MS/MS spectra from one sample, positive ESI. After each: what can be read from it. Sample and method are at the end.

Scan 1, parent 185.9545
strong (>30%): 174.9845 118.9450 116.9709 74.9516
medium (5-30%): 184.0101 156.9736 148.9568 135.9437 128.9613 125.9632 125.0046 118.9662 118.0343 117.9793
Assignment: Likely inorganic or metal-containing ion. It comes off at 0.2 min.

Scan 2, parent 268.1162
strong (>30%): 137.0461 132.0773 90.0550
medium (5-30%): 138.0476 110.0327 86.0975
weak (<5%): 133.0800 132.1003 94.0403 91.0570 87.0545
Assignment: Formula candidates: C13H18NO5+ (score 0.30, explains 59%). Fragments with one fitting formula: 90.0550 C3H8NO2+. It comes off at 0.5 min.

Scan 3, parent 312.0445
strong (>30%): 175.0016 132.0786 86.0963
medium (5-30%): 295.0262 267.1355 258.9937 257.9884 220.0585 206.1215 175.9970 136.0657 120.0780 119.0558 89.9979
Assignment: Formula candidates: C13H15NO4PS+ (score 0.18, explains 49%). Fragments with one fitting formula: 86.0963 C5H12N+. It comes off at 0.6 min.

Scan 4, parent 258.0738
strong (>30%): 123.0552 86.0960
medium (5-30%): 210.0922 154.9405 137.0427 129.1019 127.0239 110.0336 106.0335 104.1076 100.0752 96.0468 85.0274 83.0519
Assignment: Fragments with one fitting formula: 123.0552 C6H7N2O+, 104.1076 C5H14NO+, 86.0960 C5H12N+, 85.0274 C4H5O2+. It comes off at 0.7 min.

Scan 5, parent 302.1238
strong (>30%): 137.0457 [C5H5N4O+ (loss of C9H11NO2)] 120.0810 [C8H10N+ (loss of C6H6N4O3)]
medium (5-30%): 268.1293 166.0850 [C9H12NO2+ (loss of C5H4N4O)] 138.0508 132.0760 [C4H10N3O2+ (loss of C10H6N2O)] 126.0198 123.0559 [C6H7N2O+ (loss of C8H9N3O2)] 107.0491 [C7H7O+ (loss of C7H9N5O2)] 103.0558 90.0542 [C3H8NO2+] 84.0440 [C4H6NO+]
weak (<5%): 202.1089 [C10H12N5+ (loss of C4H4O3)] 112.0513
Assignment: Ion formula probably C14H16N5O3+. A better scan would help confirm this. It comes off at 0.7 min.

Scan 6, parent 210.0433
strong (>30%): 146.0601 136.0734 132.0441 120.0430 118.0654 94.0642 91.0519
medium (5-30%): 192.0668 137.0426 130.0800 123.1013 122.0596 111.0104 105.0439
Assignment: Fragments with one fitting formula: 118.0654 C8H8N+, 105.0439 C6H5N2+, 94.0642 C6H8N+. It comes off at 0.8 min.

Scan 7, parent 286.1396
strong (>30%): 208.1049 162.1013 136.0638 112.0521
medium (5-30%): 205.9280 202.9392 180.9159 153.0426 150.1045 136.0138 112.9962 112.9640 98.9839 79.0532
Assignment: Fragments with one fitting formula: 162.1013 C9H12N3+, 79.0532 C6H7+. It comes off at 1.2 min.

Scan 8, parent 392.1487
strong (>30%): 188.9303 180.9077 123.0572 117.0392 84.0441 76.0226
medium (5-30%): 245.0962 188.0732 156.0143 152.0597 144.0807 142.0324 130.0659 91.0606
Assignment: Fragments with one fitting formula: 144.0807 C10H10N+, 84.0441 C4H6NO+. It comes off at 1.3 min.

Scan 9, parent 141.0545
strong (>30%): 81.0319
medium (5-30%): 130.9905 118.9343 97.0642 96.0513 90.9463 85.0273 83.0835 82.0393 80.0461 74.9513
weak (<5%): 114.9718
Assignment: C7H9O3+; most likely C7H8O3 as [M+H]+. No structure assigned. Some main peaks are unassigned, so the spectrum may be mixed. It comes off at 1.4 min.

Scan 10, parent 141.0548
strong (>30%): 81.0342 [C5H5O+ (loss of C2H4O2)]
medium (5-30%): 141.0527 [precursor] 127.9638 116.9730 113.0907 111.0429 [C6H7O2+ (loss of CH2O)] 105.0431 81.0731 80.9445 79.0547 [C6H7+ (loss of CH2O3)] 77.0393 [C6H5+ (loss of CH2O2 + H2O)]
Assignment: C7H9O3+; most likely C7H8O3 as [M+H]+. No structure assigned. It comes off at 1.9 min.
Possible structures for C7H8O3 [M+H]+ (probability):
Furfuryl acetate, CC(=O)OCc1ccco1 0.46
(2-oxocyclopent-3-en-1-yl) acetate, CC(=O)OC1CC=CC1=O 0.06
2H-pyran-2-yl acetate, CC(=O)OC1C=CC=CO1 0.06
not listed 0.42

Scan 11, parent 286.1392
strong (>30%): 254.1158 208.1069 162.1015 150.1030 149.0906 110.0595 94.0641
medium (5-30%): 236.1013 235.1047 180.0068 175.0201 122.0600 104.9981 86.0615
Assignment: Fragments with one fitting formula: 162.1015 C9H12N3+, 122.0600 C7H8NO+, 94.0641 C6H8N+. It comes off at 1.9 min.

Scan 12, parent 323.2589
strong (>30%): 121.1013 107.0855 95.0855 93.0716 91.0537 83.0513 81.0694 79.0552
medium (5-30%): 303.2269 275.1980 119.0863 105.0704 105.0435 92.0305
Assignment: The ion is C20H35O3+. It comes off at 3.4 min.

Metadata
Organism or sample type: Mus musculus
Acquired on: maXis
Sample: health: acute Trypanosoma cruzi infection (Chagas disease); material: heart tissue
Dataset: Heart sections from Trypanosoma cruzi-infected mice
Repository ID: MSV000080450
